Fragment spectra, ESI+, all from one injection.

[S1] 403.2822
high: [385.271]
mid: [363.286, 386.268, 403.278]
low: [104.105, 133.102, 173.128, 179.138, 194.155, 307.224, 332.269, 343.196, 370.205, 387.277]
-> Ion formula probably C23H40NaO4+. Observed at 8.1 min.
Assigned peaks: 403.278 C23H40NaO4+ (precursor); 385.271 C23H38NaO3+ loss of H2O; 179.138 C10H20NaO+; 133.102 C10H13+

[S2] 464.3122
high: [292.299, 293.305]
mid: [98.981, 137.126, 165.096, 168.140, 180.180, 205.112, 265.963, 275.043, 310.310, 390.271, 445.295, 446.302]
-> Composition C23H47NO6P+; not identified further. A better scan would help confirm this. Observed at 6.5 min.

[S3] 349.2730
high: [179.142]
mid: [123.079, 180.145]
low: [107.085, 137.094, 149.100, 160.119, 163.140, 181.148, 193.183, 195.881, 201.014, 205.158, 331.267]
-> Ion C22H37O3+, likely [M+H]+ of C22H36O3; structure open. Observed at 7.0 min.
Chance of each structure for C22H36O3 [M+H]+: 0.50 12,15-Epoxy-13,14-dimethyleicosa-10,12,14-trienoic acid, CCCCCc1oc(C=CCCCCCCCCC(=O)O)c(C)c1C; 0.04 10-(4-octylfuran-3-yl)dec-8-enoic acid, CCCCCCCCc1cocc1CC=CCCCCCCC(=O)O; 0.46 something else
Assigned peaks: 179.142 C12H19O+; 123.079 C8H11O+; 107.085 C8H11+

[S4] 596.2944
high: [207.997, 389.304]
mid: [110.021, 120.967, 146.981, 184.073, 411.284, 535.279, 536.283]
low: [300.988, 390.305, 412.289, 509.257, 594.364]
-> Ion formula probably C28H48NNaO9P+. This ion alone may not settle the call. Observed at 6.4 min.
Assigned peaks: 535.279 C27H45NaO7P+ loss of CH3NO2; 207.997 C3H8NNaO6P+; 146.981 C2H5NaO4P+; 110.021 C3H5NNaO2+

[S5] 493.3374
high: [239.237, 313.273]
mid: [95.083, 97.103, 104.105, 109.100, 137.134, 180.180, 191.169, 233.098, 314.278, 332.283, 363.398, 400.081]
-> Likely the lipid MGMG 16:0 (C25H48O9, [M+H]+). Observed at 6.6 min.
Assigned peaks: 313.273 C19H37O3+; 239.237 C16H31O+; 137.134 C10H17+; 109.100 C8H13+

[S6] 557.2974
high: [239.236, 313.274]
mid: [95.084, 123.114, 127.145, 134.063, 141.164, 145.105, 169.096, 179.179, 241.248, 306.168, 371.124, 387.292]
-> Tentatively the lipid SQMG 16:0 (C25H48O11S, [M+H]+). Observed at 6.4 min.
Assigned peaks: 387.292 C22H43O3S+; 313.274 C19H37O3+; 239.236 C16H31O+; 179.179 C13H23+; 145.105 C8H17S+; 141.164 C10H21+; 95.084 C7H11+

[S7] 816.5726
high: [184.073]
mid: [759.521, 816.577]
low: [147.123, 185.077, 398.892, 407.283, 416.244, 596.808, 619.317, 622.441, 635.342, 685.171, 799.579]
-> Likely the lipid PC 36:3;O2 (C44H82NO10P, [M+H]+). Observed at 7.7 min.
Assigned peaks: 816.577 C44H83NO10P+ (precursor); 759.521 C41H76O10P+ loss of C3H7N; 622.441 C32H65NO8P+

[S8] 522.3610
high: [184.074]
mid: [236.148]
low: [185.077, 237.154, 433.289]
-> Ion formula probably C26H53NO7P+. A better scan would help confirm this. Observed at 6.3 min.
Assigned peaks: 433.289 C26H42O3P+ loss of H11NO4

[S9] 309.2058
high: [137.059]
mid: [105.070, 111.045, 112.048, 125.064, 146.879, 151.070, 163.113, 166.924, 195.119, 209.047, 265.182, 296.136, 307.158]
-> Ion formula probably C18H29O4+. Much of the strong signal is not assigned to this ion. Observed at 6.9 min.

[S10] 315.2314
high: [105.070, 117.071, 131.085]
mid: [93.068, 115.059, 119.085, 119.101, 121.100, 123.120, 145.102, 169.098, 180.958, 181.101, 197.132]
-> Ion formula probably C21H31O2+. A better scan would help confirm this. Much of the strong signal is not assigned to this ion. Observed at 7.1 min.

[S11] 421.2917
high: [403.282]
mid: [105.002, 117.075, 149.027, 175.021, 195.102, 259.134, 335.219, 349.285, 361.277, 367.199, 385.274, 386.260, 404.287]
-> Ion formula probably C25H41O5+. A better scan would help confirm this. Observed at 7.3 min.
Assigned peaks: 403.282 C25H39O4+ loss of H2O; 385.274 C25H37O3+ loss of 2 H2O; 361.277 C23H37O3+ loss of C2H4O2; 335.219 C20H31O4+ loss of C5H10O; 195.102 C11H15O3+

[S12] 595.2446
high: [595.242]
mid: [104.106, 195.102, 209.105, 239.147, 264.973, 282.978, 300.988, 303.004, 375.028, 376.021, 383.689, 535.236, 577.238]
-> Ion formula probably C28H45KO9P+. This ion alone may not settle the call. Observed at 6.3 min.

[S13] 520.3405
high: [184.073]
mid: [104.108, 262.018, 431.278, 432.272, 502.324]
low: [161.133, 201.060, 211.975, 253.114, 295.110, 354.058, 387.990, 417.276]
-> Tentatively the lipid LPC 18:2 (C26H50NO7P, [M+H]+). Observed at 6.0 min.
Assigned peaks: 502.324 C26H49NO6P+ loss of H2O; 417.276 C22H42O5P+; 184.073 C5H15NO4P+; 161.133 C12H17+; 104.108 C5H14NO+

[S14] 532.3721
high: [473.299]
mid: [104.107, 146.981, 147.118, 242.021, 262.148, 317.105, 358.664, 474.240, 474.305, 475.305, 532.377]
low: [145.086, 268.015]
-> Tentatively the lipid LPC O-18:0 (C26H56NO6P, [M+Na]+). Observed at 7.0 min.
Assigned peaks: 532.377 C26H56NNaO6P+ (precursor); 473.299 C23H47NaO6P+ loss of C3H9N; 147.118 C11H15+; 146.981 C2H5NaO4P+; 145.086 C7H13O3+; 104.107 C5H14NO+

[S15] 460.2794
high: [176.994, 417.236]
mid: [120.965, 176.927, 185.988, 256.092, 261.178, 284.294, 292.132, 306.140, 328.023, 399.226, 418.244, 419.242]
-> Likely the lipid LPE O-16:1 (C21H44NO6P, [M+Na]+). Observed at 6.4 min.
Assigned peaks: 417.236 C19H39NaO6P+ loss of C2H5N; 399.226 C19H37NaO5P+ loss of C2H7NO; 306.140 C11H26NNaO5P+; 292.132 C12H23NO5P+; 284.294 C18H38NO+; 256.092 C8H19NO6P+

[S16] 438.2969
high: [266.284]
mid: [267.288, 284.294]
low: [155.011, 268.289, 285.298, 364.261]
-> Likely the lipid LPE O-16:1 (C21H44NO6P, [M+H]+). A better scan would help confirm this. Observed at 6.3 min.
Assigned peaks: 364.261 C18H39NO4P+ loss of C3H6O2; 284.294 C18H38NO+; 266.284 C18H36N+

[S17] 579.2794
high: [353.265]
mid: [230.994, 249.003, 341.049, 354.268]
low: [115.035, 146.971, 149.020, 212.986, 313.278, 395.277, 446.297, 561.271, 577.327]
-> Likely the lipid SQMG 16:0 (C25H48O11S, [M+Na]+). Observed at 6.3 min.
Assigned peaks: 341.049 C9H18NaO10S+; 146.971 C2H4NaO4S+; 115.035 C3H8NaO3+

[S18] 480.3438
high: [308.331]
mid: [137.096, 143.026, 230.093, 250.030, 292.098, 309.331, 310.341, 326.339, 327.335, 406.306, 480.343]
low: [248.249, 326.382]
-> Ion formula probably C24H51NO6P+. A better scan would help confirm this. Observed at 7.2 min.
Assigned peaks: 480.343 C24H51NO6P+ (precursor); 406.306 C21H45NO4P+ loss of C3H6O2; 326.382 C22H48N+; 326.339 C21H44NO+; 308.331 C21H42N+; 230.093 C10H17NO3P+; 137.096 C9H13O+

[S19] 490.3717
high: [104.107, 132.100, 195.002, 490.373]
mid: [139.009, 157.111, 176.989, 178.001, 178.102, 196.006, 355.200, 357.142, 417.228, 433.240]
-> Composition C26H52NO7+; not identified further. A better scan would help confirm this. Observed at 6.3 min.

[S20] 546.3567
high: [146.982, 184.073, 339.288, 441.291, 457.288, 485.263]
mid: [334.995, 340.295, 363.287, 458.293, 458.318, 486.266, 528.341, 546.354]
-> Ion formula probably C28H53NO7P+. Observed at 6.3 min.

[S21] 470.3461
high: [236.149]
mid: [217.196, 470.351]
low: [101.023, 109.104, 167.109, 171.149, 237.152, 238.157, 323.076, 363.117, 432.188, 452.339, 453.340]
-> Ion formula probably C26H48NO6+. Observed at 5.8 min.
Assigned peaks: 470.351 C26H48NO6+ (precursor); 452.339 C26H46NO5+ loss of H2O; 236.149 C10H22NO5+; 217.196 C16H25+; 101.023 C4H5O3+

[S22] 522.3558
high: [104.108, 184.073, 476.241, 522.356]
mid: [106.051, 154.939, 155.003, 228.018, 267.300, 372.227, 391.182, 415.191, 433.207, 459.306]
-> Ion formula probably C26H53NO7P+. Observed at 6.4 min.

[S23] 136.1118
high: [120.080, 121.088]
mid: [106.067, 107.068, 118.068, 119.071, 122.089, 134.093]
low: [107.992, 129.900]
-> Composition C9H14N+; not identified further. A better scan would help confirm this. Observed at 7.1 min.
Assigned peaks: 120.080 C8H10N+ loss of CH4

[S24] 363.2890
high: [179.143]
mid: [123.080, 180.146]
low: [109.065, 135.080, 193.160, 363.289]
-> Tentatively methyl 11-(3,4-dimethyl-5-pentylfuran-2-yl)undec-10-enoate, CCCCCc1oc(C=CCCCCCCCCC(=O)OC)c(C)c1C or a related isomer (C23H38O3, [M+H]+). Observed at 8.0 min.
Chance of each structure for C23H38O3 [M+H]+: 0.40 methyl 11-(3,4-dimethyl-5-pentylfuran-2-yl)undec-10-enoate, CCCCCc1oc(C=CCCCCCCCCC(=O)OC)c(C)c1C; 0.60 something else
Assigned peaks: 363.289 C23H39O3+ (precursor); 179.143 C12H19O+; 135.080 C9H11O+; 123.080 C8H11O+; 109.065 C7H9O+

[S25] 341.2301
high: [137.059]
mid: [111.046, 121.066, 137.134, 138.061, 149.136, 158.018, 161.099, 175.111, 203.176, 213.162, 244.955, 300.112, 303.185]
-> Ion formula probably C19H33O5+. A better scan would help confirm this. Observed at 6.9 min.
Chance of each structure for C19H32O5 [M+H]+: 0.06 1-(2-hydroxy-5-oxo-2H-furan-3-yl)tridecyl acetate, CCCCCCCCCCCCC(OC(C)=O)C1=CC(=O)OC1O; 0.04 11-(4-hydroxy-3-methoxyphenyl)-7-methoxyundecane-1,9-diol, COc1cc(CCC(O)CC(CCCCCCO)OC)ccc1O; 0.90 something else
Assigned peaks: 213.162 C16H21+; 175.111 C12H15O+; 137.134 C10H17+; 137.059 C8H9O2+; 121.066 C8H9O+

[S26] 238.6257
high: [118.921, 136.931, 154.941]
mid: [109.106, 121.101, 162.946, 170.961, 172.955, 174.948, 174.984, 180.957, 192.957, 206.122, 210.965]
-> Reads as inorganic or metal-containing ion. A better scan would help confirm this. Observed at 6.4 min.

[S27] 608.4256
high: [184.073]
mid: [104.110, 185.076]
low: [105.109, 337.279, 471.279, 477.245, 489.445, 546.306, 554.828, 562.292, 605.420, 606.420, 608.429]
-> Likely the lipid PC 23:0 (C31H62NO8P, [M+H]+). Observed at 6.8 min.
Assigned peaks: 608.429 C31H63NO8P+ (precursor); 489.445 C29H62O3P+; 184.073 C5H15NO4P+

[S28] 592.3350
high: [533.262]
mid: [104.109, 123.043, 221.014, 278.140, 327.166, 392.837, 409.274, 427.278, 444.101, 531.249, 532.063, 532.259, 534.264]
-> Tentatively the lipid LPC 22:5 (C30H52NO7P, [M+Na]+). A better scan would help confirm this. Observed at 6.3 min.
Assigned peaks: 533.262 C27H43NaO7P+ loss of C3H9N; 278.140 C15H20NO4+; 104.109 C5H14NO+

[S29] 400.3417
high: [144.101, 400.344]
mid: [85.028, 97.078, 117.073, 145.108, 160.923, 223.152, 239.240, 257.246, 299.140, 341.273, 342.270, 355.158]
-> Ion formula probably C23H46NO4+. Much of the strong signal is not assigned to this ion. Observed at 6.5 min.

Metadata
Species: Acropora yongei
Mass spectrometer: maXis
Material: coral tissue extract
Extract: 70% methanol
Method: C18 UPLC, positive ESI, maXis Q-TOF
Study: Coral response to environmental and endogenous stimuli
Tags: coral, bleaching, growth, ontogeny
Repository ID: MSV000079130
